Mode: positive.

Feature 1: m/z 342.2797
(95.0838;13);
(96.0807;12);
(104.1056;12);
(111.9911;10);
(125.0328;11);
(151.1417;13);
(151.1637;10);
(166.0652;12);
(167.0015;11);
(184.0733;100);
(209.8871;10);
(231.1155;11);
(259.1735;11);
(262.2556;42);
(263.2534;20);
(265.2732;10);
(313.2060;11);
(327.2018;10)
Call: Small ions: 104.1056 C5H14NO+, 96.0807 C6H10N+. Formula: undetermined. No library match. tR 10.0 min.

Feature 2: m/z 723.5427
(125.0019;6);
(146.9809;6);
(184.0740;100);
(185.0752;11);
(186.0749;3);
(250.2517;5) "C17H32N+";
(268.2646;7) "C17H34NO+";
(272.2598;3);
(282.2810;5);
(286.2738;3);
(300.2957;3);
(540.4834;16);
(541.4971;7) "C37H65O2+ (loss of C4H11N2O4P)";
(558.5132;4);
(559.5073;3);
(664.4728;8) "C38H67NO6P+ (loss of C3H9N)";
(665.4783;5);
(723.5456;8) "C41H76N2O6P+ precursor"
Call: Ion C41H76N2O6P+, likely [M+H]+ of C41H75N2O6P; structure open. (p = 0.71). tR 10.1 min.

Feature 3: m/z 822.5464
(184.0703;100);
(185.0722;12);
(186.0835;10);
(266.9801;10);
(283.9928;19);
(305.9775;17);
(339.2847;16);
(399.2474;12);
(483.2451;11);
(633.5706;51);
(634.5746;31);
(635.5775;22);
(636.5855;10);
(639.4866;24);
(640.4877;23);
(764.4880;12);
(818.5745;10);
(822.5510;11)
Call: Tentative composition C42H81NO12P+. tR 10.3 min.

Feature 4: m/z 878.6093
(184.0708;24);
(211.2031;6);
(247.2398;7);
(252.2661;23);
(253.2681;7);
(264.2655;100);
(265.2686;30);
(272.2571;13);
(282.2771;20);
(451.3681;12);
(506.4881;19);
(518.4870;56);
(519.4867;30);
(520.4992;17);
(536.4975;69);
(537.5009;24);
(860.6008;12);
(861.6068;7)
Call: Tentative composition C46H88NO14+. This scan alone may not settle the call. tR 10.5 min.

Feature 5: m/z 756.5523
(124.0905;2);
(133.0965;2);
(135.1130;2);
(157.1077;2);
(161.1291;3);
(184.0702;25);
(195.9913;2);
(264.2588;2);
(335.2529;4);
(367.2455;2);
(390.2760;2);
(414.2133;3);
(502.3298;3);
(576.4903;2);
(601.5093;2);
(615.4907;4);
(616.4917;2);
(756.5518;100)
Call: Composition C42H79NO8P+; not identified further. This scan alone may not settle the call. tR 10.5 min.

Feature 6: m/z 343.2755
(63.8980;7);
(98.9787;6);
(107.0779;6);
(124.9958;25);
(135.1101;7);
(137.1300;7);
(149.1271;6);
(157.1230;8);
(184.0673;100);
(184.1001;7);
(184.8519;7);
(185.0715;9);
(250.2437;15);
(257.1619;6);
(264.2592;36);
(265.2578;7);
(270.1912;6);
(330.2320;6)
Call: Formula: undetermined. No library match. tR 10.7 min.

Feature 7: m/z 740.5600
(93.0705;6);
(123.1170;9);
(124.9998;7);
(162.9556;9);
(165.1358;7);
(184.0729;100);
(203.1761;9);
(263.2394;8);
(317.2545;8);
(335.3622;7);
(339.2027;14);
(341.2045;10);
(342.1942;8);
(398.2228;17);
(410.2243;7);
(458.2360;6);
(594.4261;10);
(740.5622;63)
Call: Small ions: 123.1170 C9H15+, 93.0705 C7H9+. Ranked ion formulas (unconfirmed): C40H80NNaO7P+ 0.15. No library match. tR 10.9 min.

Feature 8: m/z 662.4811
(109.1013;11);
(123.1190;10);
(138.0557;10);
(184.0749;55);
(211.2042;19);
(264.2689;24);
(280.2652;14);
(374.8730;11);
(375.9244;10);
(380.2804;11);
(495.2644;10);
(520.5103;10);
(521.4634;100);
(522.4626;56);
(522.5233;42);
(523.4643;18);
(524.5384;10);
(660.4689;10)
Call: Precursor loses C2H8NO4P to 521.4634. Small ions: 138.0557 C7H8NO2+, 109.1013 C8H13+. Formula: undetermined. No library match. tR 10.9 min.

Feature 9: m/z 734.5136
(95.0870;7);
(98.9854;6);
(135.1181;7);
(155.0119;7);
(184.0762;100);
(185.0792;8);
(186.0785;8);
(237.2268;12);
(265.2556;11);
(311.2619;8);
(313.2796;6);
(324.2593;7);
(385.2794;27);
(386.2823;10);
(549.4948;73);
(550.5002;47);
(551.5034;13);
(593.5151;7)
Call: Formula: undetermined. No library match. tR 11.7 min.

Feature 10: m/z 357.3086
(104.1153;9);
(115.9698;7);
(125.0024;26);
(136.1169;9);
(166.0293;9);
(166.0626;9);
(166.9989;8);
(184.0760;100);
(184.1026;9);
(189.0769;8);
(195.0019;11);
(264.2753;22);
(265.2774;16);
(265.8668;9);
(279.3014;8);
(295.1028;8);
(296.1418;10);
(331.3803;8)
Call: Ranked ion formulas (unconfirmed): C20H41N2O3+ 0.15. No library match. tR 11.9 min.

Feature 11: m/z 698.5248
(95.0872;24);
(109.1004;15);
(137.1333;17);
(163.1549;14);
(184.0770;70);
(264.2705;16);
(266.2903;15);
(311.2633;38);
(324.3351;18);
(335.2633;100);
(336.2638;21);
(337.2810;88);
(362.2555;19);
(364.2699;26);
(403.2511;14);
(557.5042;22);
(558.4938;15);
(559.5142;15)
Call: Precursor loses C2H8NO4P to 557.5042. Small ions: 163.1549 C6H19N4O+, 137.1333 C10H17+. Formula: undetermined. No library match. tR 11.9 min.

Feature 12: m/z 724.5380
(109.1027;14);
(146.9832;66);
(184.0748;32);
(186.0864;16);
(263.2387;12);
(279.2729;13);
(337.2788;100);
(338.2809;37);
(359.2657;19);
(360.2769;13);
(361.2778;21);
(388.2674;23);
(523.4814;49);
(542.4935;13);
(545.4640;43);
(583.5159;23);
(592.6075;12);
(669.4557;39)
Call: Precursor loses C2H8NO4P to 583.5159. Formula: undetermined. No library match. tR 12.0 min.

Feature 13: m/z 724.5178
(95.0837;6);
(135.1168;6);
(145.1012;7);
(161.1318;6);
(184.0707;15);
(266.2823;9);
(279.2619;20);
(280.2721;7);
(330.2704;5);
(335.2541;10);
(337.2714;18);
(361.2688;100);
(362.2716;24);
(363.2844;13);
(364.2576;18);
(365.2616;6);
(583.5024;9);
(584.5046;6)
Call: Small ions: 161.1318 C12H17+, 145.1012 C11H13+, 135.1168 C10H15+. Formula: undetermined. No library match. tR 12.1 min.

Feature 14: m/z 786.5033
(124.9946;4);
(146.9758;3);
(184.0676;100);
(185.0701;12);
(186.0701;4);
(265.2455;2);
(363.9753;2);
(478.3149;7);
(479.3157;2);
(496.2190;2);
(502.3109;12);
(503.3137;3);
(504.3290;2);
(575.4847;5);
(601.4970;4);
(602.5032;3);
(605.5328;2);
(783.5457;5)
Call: Tentative composition C43H74NNaO8P+. Another ion of the same compound would help confirm this. Much of the strong signal is not assigned to this ion. tR 12.2 min.

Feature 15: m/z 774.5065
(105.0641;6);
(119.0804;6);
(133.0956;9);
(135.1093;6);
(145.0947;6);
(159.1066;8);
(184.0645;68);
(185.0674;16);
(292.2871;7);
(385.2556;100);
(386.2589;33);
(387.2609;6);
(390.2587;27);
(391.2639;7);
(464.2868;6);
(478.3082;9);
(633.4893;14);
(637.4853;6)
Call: Precursor loses C2H8NO4P to 633.4893. Small ions: 133.0956 C5H13N2O2+, 119.0804 C4H11N2O2+. Formula: undetermined. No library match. tR 12.3 min.

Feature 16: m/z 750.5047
(131.0793;8);
(146.9735;8);
(164.0004;5);
(184.0643;100);
(185.0665;16);
(266.2740;6);
(279.2544;10);
(361.2551;13);
(364.2441;21);
(385.2562;35);
(386.2579;10);
(387.2697;55);
(388.2737;14);
(563.4749;15);
(609.4984;16) "C37H70O4P+ (loss of C5H3NO4)";
(610.4985;8);
(704.4272;10);
(747.5356;9)
Call: Tentative composition C42H73NO8P+. (p = 0.51). tR 12.3 min.

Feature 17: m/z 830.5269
(104.1023;4);
(124.9960;4);
(146.9771;17);
(182.0973;3);
(184.0645;100);
(185.0691;10);
(265.2401;3);
(269.2108;3);
(339.2760;5);
(625.4948;6);
(647.4707;22);
(647.5655;17);
(648.4742;6);
(648.5630;6);
(687.5911;4);
(771.4573;10) "C42H69NaO9P+ (loss of C3H9N)";
(772.4481;7) "C41H68NNaO9P+ (loss of C4H10)";
(830.5235;18) "C45H78NNaO9P+ precursor"
Call: Tentative composition C45H78NNaO9P+. tR 12.4 min.

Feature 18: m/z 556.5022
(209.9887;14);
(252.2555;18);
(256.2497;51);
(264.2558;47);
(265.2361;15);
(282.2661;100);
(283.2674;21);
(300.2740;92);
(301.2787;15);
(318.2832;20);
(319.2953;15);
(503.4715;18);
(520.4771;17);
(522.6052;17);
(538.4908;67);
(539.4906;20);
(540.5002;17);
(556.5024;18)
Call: Precursor loses H2O to 538.4908. Ranked ion formulas (unconfirmed): C32H66N3O4+ 0.10. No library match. tR 12.4 min.

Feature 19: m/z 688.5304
(135.1205;12);
(184.0739;32);
(219.2112;18) "C16H27+";
(261.2581;13) "C19H33+";
(265.2536;24) "C18H33O+";
(279.2750;12);
(299.2584;20) "C18H35O3+";
(311.2601;74);
(312.2640;16);
(325.2730;100) "C20H37O3+";
(326.2816;29) "C23H36N+";
(339.2892;41) "C21H39O3+";
(340.2957;17);
(350.2476;30) "C24H32NO+";
(378.2777;22);
(547.5195;16) "C33H72O3P+ (loss of C5H3NO4)";
(548.5068;15);
(551.5035;48) "C35H67O4+ (loss of C3H8NO3P)"
Call: Tentative composition C38H75NO7P+. Likely class: Glycerophospholipids. (p = 0.58). tR 12.7 min.

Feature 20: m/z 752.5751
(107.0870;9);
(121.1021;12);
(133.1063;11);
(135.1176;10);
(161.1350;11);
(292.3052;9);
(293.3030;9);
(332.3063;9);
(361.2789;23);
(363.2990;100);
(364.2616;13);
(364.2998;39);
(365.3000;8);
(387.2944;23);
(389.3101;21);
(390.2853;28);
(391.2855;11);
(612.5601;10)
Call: Small ions: 135.1176 C10H15+, 121.1021 C9H13+. Formula: undetermined. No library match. tR 12.9 min.

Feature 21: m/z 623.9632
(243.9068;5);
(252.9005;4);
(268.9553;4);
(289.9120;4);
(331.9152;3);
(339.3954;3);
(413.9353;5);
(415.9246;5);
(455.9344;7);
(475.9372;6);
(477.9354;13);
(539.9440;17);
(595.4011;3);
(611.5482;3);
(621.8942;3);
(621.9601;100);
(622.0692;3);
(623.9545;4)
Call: Likely inorganic or metal-containing ion. (p = 0.80). tR 15.0 min.

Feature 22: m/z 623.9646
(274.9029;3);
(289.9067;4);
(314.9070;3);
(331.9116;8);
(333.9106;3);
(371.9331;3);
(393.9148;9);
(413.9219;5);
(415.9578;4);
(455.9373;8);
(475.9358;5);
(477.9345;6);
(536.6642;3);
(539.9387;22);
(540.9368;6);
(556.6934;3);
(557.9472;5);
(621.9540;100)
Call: Likely inorganic or metal-containing ion. (p = 0.80). tR 15.6 min.

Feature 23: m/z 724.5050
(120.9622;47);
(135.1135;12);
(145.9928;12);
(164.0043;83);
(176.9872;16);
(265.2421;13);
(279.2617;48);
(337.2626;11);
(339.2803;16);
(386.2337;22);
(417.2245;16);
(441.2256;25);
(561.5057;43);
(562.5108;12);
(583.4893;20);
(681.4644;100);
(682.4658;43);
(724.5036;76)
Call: Precursor loses C2H8NO4P to 583.4893. Formula: undetermined. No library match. tR 16.3 min.

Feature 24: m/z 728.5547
(123.1171;11) "C9H15+";
(149.1317;15) "C11H17+";
(161.1323;11) "C12H17+";
(179.1456;12);
(184.0719;62);
(245.2275;12) "C18H29+";
(292.2972;17) "C20H38N+";
(308.2943;14) "C20H38NO+";
(337.1724;10);
(337.2734;53) "C21H37O3+";
(338.2753;19);
(339.2885;100) "C21H39O3+";
(340.2990;19) "C24H38N+";
(363.2833;14);
(366.3042;10);
(390.2763;21);
(391.2835;12) "C24H39O4+";
(392.2915;16)
Call: Tentative composition C41H79NO7P+. Likely class: Glycerophospholipids. (p = 0.74). tR 16.4 min.

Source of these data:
Source: Homo sapiens
MS platform: maXis
Study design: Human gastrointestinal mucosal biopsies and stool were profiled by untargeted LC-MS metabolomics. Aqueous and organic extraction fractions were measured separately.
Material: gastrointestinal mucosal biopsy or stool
Method: organic extract, maXis
Title: Human dataset
